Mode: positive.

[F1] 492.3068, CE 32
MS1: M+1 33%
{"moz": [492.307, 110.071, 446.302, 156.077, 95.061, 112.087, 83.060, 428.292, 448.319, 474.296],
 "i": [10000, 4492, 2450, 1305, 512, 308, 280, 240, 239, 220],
 "ion": ["precursor", "C5H8N3+", "C25H40N3O4+", "C6H10N3O2+", "C5H7N2+", "C5H10N3+", "C4H7N2+", "C25H38N3O3+", "", "C26H40N3O5+"]}
Assignment: Likely formula C26H41N3O6 ([M+H]+, ion C26H42N3O6+). Likely class: Carboxylic acids and derivatives. Eluted at 9.5 min.
Ranked candidates for C26H41N3O6 [M+H]+: CCCCCC(O)C=CC1C(O)CC(=O)C1CCCCCCC(=O)NC(Cc1cnc[nH]1)C(=O)O (in silico), p=0.13 | CCCCCC(O)C=CC1C2CC(OO2)C1CCCCCCC(=O)NC(Cc1cnc[nH]1)C(=O)O (in silico), p=0.03 | none of these, p=0.84

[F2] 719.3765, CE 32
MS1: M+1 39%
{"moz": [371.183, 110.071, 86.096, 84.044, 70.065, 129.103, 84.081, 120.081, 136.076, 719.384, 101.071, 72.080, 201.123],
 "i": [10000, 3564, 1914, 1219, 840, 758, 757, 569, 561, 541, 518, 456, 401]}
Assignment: Candidate ion formulas, none certain: C38H51N6O8+ (score 0.14, explains 89%). Low-mass fragments fit 136.076 C8H10NO+, 129.103 C6H13N2O+, 120.081 C8H10N+, 110.071 C5H8N3+, 101.071 C4H9N2O+, 86.096 C5H12N+, 84.081 C5H10N+, 84.044 C4H6NO+, 70.065 C4H8N+. Often a marker: 110.071 (histidine immonium), 86.096 (leucine or isoleucine immonium); isomers are possible. Eluted at 9.5 min.

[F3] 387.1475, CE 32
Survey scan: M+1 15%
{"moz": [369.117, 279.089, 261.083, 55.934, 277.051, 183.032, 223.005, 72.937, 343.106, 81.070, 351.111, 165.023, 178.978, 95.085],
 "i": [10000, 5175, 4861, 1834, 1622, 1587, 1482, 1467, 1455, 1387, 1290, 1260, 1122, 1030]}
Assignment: Low-mass fragments fit 81.070 C6H9+. Eluted at 9.5 min.

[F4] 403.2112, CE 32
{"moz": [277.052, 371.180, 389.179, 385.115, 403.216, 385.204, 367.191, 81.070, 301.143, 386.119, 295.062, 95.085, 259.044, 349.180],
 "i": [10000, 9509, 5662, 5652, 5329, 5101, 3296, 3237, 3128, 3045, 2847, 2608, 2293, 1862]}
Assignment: Ion formula probably C23H31O6+. Much of the strong signal is not assigned to this ion. The spectrum may be mixed. Eluted at 9.5 min.

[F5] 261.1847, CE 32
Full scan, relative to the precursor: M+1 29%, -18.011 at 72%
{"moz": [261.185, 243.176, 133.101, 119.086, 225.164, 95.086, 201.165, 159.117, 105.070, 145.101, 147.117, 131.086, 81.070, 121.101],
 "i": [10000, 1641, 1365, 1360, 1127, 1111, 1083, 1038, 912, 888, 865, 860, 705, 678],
 "ion": ["precursor", "", "C10H13+", "C9H11+", "C17H21+", "C7H11+", "C15H21+", "C12H15+", "C8H9+", "C11H13+", "C11H15+", "C10H11+", "C6H9+", "C9H13+"]}
Assignment: The ion is C17H25O2+. Eluted at 9.5 min.

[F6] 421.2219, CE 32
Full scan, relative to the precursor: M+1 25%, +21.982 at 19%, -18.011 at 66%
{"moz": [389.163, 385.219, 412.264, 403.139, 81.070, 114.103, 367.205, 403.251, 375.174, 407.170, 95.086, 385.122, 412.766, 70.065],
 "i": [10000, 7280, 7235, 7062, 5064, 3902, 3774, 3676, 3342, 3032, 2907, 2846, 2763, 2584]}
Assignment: Low-mass fragments fit 114.103 C5H12N3+, 95.086 C7H11+, 81.070 C6H9+, 70.065 C4H8N+. Often a marker: 70.065 (proline immonium); isomers are possible. Eluted at 9.5 min.

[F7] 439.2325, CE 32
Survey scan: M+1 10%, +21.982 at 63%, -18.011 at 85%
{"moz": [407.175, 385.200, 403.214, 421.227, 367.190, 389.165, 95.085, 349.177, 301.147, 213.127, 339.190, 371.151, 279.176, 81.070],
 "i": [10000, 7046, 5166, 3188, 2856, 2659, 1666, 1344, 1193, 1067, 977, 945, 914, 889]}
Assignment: Ion formula probably C23H35O8+. Another ion of the same compound would help confirm this. Eluted at 9.5 min.

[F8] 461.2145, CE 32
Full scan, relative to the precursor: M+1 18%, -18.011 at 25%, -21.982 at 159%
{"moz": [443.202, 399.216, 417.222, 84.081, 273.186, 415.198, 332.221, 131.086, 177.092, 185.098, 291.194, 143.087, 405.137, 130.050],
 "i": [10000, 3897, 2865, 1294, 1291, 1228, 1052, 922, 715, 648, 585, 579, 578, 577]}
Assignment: Low-mass fragments fit 131.086 C10H11+, 130.050 C5H8NO3+, 84.081 C5H10N+. Eluted at 9.5 min.

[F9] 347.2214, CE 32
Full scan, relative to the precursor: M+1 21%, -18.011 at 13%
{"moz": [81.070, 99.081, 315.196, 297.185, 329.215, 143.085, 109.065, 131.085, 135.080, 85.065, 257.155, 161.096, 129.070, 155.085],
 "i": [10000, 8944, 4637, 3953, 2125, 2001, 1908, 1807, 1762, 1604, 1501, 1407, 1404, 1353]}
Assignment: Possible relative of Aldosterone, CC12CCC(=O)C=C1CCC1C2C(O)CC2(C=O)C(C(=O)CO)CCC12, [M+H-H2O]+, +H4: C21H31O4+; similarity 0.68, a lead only. Candidate ion formulas, none certain: C21H31O4+ (score 0.85, explains 76%). The first would be C21H30O4 as [M+H]+. Under C21H31O4+: peaks explained: 315.196 C20H27O3+, 297.185 C20H25O2+, 257.155 C17H21O2+, 161.096 C11H13O+, 143.085 C11H11+, 135.080 C9H11O+, 131.085 C10H11+, 129.070 C10H9+, 109.065 C7H9O+, 99.081 C6H11O+, 85.065 C5H9O+, 81.070 C6H9+. Mass differences fit CH4O to 315.196. Eluted at 9.5 min.

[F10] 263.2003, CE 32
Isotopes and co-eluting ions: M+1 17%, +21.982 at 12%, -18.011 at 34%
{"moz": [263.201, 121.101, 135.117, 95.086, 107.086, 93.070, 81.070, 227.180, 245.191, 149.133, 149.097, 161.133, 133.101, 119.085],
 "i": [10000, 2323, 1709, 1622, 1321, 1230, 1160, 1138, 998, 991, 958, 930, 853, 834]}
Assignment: Mass differences fit 2 H2O to 227.180. Low-mass fragments fit 161.133 C12H17+, 149.133 C11H17+, 149.097 C10H13O+, 135.117 C10H15+, 121.101 C9H13+, 119.085 C9H11+, 107.086 C8H11+, 95.086 C7H11+, 93.070 C7H9+, 81.070 C6H9+. Eluted at 9.6 min.

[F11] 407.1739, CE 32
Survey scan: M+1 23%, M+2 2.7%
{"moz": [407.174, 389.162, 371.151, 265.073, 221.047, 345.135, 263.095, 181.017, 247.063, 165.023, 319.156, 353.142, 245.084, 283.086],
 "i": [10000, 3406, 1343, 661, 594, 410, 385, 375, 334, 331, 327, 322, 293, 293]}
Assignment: Candidate ion formulas, none certain: C19H24FN4O5+ (score 0.16, explains 85%). Eluted at 9.6 min.

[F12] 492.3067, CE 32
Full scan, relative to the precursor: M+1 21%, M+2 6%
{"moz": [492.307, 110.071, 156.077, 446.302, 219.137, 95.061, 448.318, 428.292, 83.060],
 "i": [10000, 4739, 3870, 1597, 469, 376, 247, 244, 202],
 "ion": ["precursor", "C5H8N3+", "C6H10N3O2+", "C25H40N3O4+", "", "C5H7N2+", "C25H42N3O4+", "C25H38N3O3+", "C4H7N2+"]}
Assignment: Likely formula C26H41N3O6 ([M+H]+, ion C26H42N3O6+). Likely class: Carboxylic acids and derivatives. Eluted at 9.6 min.
Ranked candidates for C26H41N3O6 [M+H]+: CCCCCC(O)C=CC1C(O)CC(=O)C1CCCCCCC(=O)NC(Cc1cnc[nH]1)C(=O)O (in silico), p=0.13 | CCCCCC(O)C=CC1C2CC(OO2)C1CCCCCCC(=O)NC(Cc1cnc[nH]1)C(=O)O (in silico), p=0.03 | none of these, p=0.84

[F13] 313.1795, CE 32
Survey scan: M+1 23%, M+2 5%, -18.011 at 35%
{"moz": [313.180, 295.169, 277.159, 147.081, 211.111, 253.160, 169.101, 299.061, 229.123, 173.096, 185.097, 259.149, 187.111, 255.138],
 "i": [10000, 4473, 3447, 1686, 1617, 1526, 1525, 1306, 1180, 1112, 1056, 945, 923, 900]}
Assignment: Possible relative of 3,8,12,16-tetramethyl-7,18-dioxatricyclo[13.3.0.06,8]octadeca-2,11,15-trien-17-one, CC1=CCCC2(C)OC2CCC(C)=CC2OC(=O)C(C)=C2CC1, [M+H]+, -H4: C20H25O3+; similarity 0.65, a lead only. Mass differences fit H2O to 295.169, 2 H2O to 277.159, 3 H2O to 259.149. Low-mass fragments fit 169.101 C13H13+. Eluted at 9.6 min.

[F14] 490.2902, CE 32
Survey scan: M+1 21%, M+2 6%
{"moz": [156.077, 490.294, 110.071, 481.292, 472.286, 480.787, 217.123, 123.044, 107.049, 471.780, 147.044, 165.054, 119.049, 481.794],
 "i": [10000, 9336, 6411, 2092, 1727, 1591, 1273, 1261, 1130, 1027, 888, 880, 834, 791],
 "ion": ["C6H10N3O2+", "precursor", "C5H8N3+", "", "", "", "C14H17O2+", "C7H7O2+", "C7H7O+", "", "C9H7O2+", "C9H9O3+", "C8H7O+", ""]}
Assignment: The ion is C26H40N3O6+. This scan alone may not settle the call. Eluted at 9.6 min.

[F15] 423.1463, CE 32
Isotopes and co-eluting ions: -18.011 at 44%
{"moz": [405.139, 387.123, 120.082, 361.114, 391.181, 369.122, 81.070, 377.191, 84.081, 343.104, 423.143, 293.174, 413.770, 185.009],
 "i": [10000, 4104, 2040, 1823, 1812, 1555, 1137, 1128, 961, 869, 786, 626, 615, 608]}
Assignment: Candidate ion formulas, none certain: C19H21F2N4O5+ (score 0.11, explains 57%). Low-mass fragments fit 84.081 C5H10N+, 81.070 C6H9+. Eluted at 9.6 min.

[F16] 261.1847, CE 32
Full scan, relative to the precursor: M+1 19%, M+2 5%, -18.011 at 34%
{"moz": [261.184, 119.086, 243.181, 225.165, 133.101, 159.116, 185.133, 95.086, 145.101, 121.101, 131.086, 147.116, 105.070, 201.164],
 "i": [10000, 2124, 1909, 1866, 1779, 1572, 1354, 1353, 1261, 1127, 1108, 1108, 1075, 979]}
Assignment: Mass differences fit 2 H2O to 225.165, C2H4O2 to 201.164. Low-mass fragments fit 145.101 C11H13+, 133.101 C10H13+, 131.086 C10H11+, 121.101 C9H13+, 119.086 C9H11+, 105.070 C8H9+, 95.086 C7H11+. Eluted at 9.6 min.

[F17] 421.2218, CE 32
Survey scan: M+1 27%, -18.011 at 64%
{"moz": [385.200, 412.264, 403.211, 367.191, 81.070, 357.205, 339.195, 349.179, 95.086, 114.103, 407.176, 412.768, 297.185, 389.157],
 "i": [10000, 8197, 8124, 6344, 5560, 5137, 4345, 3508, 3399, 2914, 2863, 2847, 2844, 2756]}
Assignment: Mass differences fit H2O to 403.211, 2 H2O to 385.200, 3 H2O to 367.191. Low-mass fragments fit 114.103 C5H12N3+, 95.086 C7H11+, 81.070 C6H9+. Eluted at 9.6 min.

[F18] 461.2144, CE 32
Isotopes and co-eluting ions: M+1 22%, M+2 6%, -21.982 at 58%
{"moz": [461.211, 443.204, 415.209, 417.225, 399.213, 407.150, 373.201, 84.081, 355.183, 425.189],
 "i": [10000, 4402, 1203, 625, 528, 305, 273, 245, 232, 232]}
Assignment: Mass differences fit H2O to 443.204, CO2 to 417.225, CH2O2 to 415.209. Low-mass fragments fit 84.081 C5H10N+. Eluted at 9.6 min.

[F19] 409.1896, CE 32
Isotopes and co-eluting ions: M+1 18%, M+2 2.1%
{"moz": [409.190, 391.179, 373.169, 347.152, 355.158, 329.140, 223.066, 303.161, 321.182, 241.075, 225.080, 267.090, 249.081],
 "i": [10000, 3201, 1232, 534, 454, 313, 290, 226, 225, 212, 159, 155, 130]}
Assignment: Reads as metal adduct ion. Eluted at 9.6 min.

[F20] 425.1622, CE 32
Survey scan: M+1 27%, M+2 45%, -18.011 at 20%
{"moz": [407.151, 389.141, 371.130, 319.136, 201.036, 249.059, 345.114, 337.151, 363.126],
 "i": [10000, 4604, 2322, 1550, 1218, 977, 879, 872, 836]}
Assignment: Mass differences fit H2O to 407.151, 2 H2O to 389.141, 3 H2O to 371.130. Eluted at 9.6 min.

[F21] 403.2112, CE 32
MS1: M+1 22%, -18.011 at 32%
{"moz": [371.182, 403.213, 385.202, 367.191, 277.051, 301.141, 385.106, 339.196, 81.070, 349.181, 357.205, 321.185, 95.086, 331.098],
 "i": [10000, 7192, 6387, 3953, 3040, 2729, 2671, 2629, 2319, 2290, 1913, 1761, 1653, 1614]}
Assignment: The ion is C23H31O6+. This scan alone may not settle the call. Eluted at 9.6 min.

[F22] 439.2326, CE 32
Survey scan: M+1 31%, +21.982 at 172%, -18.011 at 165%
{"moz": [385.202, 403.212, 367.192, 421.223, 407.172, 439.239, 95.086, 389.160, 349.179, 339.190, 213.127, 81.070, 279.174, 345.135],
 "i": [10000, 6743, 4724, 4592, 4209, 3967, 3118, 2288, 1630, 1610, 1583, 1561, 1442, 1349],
 "ion": ["C23H29O5+", "C23H31O6+", "C23H27O4+", "C23H33O7+", "", "", "C7H11+", "", "C23H25O3+", "", "C15H17O+", "C6H9+", "C20H23O+", ""]}
Assignment: Likely formula C23H34O8 ([M+H]+, ion C23H35O8+). Eluted at 9.6 min.

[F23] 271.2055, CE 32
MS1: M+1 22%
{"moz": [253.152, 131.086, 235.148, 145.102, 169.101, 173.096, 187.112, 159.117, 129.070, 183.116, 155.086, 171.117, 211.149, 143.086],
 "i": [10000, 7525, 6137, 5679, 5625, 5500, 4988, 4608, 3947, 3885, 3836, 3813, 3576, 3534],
 "ion": ["", "C10H11+", "", "C11H13+", "C13H13+", "C12H13O+", "C13H15O+", "C12H15+", "C10H9+", "C14H15+", "C12H11+", "C13H15+", "C16H19+", "C11H11+"]}
Assignment: The ion is C19H27O+. Eluted at 9.6 min.

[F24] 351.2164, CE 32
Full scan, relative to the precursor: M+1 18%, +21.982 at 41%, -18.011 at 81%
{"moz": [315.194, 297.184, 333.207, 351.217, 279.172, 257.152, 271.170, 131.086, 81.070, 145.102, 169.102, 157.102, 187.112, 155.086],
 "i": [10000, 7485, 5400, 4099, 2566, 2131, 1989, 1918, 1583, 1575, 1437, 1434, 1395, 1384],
 "ion": ["", "C20H25O2+", "C20H29O4+", "precursor", "", "", "C18H23O2+", "C10H11+", "C6H9+", "C11H13+", "C13H13+", "C12H13+", "C13H15O+", "C12H11+"]}
Assignment: Likely formula C20H30O5 ([M+H]+, ion C20H31O5+). Eluted at 9.6 min.

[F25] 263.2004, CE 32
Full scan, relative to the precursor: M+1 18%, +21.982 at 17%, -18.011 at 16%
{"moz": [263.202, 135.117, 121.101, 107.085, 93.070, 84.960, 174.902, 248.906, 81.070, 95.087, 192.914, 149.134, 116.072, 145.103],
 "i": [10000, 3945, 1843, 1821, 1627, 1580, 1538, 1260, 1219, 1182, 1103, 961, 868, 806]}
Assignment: Low-mass fragments fit 135.117 C10H15+, 121.101 C9H13+, 107.085 C8H11+, 93.070 C7H9+, 81.070 C6H9+. Eluted at 9.6 min.

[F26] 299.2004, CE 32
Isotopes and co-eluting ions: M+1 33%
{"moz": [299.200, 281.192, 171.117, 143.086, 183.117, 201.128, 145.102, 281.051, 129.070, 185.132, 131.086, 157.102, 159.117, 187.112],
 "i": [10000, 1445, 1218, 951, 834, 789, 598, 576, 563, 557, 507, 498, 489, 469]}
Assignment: Low-mass fragments fit 171.117 C13H15+, 159.117 C12H15+, 157.102 C12H13+, 143.086 C11H11+, 129.070 C10H9+. Eluted at 9.6 min.

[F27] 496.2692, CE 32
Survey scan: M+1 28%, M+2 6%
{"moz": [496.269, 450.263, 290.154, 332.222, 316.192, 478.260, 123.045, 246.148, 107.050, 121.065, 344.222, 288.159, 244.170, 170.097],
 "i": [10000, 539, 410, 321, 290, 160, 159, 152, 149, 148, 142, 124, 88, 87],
 "ion": ["precursor", "C28H36NO4+", "C20H20NO+", "C20H30NO3+", "", "C29H36NO5+", "C7H7O2+", "C15H20NO2+", "C7H7O+", "C8H9O+", "C21H30NO3+", "C17H22NO3+", "C16H22NO+", "C12H12N+"]}
Assignment: Ion formula probably C29H38NO6+. Eluted at 9.6 min.

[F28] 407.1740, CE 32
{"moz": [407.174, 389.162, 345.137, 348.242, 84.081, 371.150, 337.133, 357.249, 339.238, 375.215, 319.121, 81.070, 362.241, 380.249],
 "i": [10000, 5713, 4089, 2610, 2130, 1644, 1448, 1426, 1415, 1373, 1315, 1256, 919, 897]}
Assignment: Low-mass fragments fit 84.081 C5H10N+, 81.070 C6H9+. Often a marker: 84.081 (lysine or pipecolate immonium); isomers are possible. The spectrum may be mixed. Eluted at 9.6 min.

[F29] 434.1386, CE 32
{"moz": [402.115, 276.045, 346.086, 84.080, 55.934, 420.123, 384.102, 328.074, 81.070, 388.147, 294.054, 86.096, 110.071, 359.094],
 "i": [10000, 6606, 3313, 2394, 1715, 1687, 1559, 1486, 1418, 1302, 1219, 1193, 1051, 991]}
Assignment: Low-mass fragments fit 110.071 C5H8N3+, 86.096 C5H12N+, 84.080 C5H10N+, 81.070 C6H9+. Often a marker: 84.080 (lysine or pipecolate immonium); isomers are possible. Eluted at 9.7 min.

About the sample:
Organism or sample type: Homo sapiens
MS platform: Thermo Q Exactive HF-X Orbitrap
Material: seminal plasma
Clinical group: low semen quality
Birth outcome: Not-live birth
Run details: chromatography: Reversed phase; Acquity UPLC HSS T3 C18 (100 x 2.1mm, 1.8um); seminal quality: LSQ
Dataset: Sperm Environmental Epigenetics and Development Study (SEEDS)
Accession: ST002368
